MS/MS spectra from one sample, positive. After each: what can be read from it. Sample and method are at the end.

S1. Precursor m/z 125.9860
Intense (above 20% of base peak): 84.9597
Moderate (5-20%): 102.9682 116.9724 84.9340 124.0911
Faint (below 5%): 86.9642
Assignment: Likely inorganic or metal-containing ion. tR 8.7 min.

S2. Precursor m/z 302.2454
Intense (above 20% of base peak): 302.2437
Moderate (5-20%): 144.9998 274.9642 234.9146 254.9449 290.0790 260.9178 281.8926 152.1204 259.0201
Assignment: The ion is C18H33NNaO+. This ion alone may not settle the call. tR 8.7 min.

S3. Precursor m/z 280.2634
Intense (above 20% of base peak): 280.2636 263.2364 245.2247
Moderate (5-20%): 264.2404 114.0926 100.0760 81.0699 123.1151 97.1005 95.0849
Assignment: Likely the lipid FA 18:2 amide (C18H33NO, [M+H]+). tR 8.7 min.
Peak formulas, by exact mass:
  81.0699 C6H9+
  95.0849 C7H11+
  97.1005 C7H13+
  100.0760 C5H10NO+
  114.0926 C6H12NO+
  245.2247 C18H29+
  263.2364 C18H31O+
  280.2636 precursor

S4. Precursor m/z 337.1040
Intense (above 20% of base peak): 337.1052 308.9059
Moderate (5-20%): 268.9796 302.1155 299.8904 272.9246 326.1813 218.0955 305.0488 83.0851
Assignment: Ion formula probably C18H18NaO5+. A better scan would help confirm this. tR 8.8 min.

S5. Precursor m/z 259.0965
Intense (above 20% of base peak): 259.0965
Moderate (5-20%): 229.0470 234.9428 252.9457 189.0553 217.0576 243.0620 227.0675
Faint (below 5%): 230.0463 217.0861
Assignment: The ion is C15H15O4+. tR 9.0 min.

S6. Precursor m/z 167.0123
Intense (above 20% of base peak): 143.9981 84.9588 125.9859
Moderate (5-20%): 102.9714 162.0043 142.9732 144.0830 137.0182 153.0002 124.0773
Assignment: Likely calcium adduct ion: CaC5H7N2O2+. A better scan would help confirm this. tR 9.0 min.

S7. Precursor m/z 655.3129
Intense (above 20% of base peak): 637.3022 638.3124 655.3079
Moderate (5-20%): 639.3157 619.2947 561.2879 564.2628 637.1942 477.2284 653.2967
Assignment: Ion formula probably C37H43N4O7+. tR 9.1 min.
Peak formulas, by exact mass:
  619.2947 C37H39N4O5+
  637.3022 C37H41N4O6+
  655.3079 precursor
Ranked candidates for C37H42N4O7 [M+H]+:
  0.15 C=Cc1c(C)c2[nH]c1=CC1=NC(=CC3=NC4C(=C5N=C(C=2)C(C)C5CCC(=O)OCC)C(O)(C(=O)OC)OC(=O)C4C3C)C(CC)=C1C
  0.03 CCC1=C(C)C2=NC1=CC1=NC(=C(CC(=O)OC)C3=NC(=CC4=NC(=C2)C(C(C)O)=C4C)C(C)C3CCCC(=O)OC)C(C(=O)O)=C1C (in silico)
  0.82 none of these

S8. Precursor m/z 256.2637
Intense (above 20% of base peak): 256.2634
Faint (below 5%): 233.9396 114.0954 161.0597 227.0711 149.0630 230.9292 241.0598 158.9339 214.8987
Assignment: Ion formula probably C16H34NO+. A better scan would help confirm this. tR 9.1 min.

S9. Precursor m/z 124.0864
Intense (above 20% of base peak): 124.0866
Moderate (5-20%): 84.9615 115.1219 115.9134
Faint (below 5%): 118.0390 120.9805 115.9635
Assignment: Ion formula probably C6H10N3+. A better scan would help confirm this. tR 9.2 min.

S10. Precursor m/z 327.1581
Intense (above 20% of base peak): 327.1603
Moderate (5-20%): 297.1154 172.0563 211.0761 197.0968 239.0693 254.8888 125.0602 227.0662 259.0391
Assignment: Ion formula probably C20H23O4+. tR 9.3 min.

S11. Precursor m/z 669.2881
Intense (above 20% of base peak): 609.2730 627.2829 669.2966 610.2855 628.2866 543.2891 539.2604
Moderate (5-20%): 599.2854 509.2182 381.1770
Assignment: Ion formula probably C37H41N4O8+. A better scan would help confirm this. tR 9.3 min.
Peak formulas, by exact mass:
  599.2854 C34H39N4O6+
  609.2730 C35H37N4O6+
  610.2855 C36H40N3O6+
  627.2829 C35H39N4O7+
  669.2966 precursor

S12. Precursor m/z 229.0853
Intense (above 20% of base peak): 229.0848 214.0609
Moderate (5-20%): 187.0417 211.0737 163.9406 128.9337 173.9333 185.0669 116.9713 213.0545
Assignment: Likely formula C14H12O3 ([M+H]+, ion C14H13O3+). tR 9.3 min.

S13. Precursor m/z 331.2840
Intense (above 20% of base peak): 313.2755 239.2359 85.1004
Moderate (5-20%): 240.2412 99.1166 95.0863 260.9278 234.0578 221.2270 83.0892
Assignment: Likely formula C19H38O4 ([M+H]+, ion C19H39O4+). tR 9.4 min.
Peak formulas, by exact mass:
  85.1004 C6H13+
  95.0863 C7H11+
  99.1166 C7H15+
  221.2270 C16H29+
  239.2359 C16H31O+
  313.2755 C19H37O3+

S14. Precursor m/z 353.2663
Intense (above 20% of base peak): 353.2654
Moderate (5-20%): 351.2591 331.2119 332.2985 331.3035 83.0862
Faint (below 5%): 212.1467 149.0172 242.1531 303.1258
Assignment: The ion is C19H38NaO4+. This ion alone may not settle the call. tR 9.4 min.

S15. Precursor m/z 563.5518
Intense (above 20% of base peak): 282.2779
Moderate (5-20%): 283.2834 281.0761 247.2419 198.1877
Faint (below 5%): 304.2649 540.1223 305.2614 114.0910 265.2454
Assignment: Ion formula probably C36H71N2O2+. tR 9.4 min.
Peak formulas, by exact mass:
  247.2419 C18H31+
  282.2779 C18H36NO+
  304.2649 C20H34NO+

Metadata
Sample origin: Citrus sinensis
Instrument: maXis 4G
Preparation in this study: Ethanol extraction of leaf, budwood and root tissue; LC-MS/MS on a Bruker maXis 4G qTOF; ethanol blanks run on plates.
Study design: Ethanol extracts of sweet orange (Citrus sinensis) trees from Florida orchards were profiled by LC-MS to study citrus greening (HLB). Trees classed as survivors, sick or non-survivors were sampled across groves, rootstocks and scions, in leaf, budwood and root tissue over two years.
Setting: orchard grove
Disease rating: 1
Material: Leaf
Strain: Hamlin scion
Extract: ethanol
Genotype: rootstock Swingle
Health: Survivor
Study: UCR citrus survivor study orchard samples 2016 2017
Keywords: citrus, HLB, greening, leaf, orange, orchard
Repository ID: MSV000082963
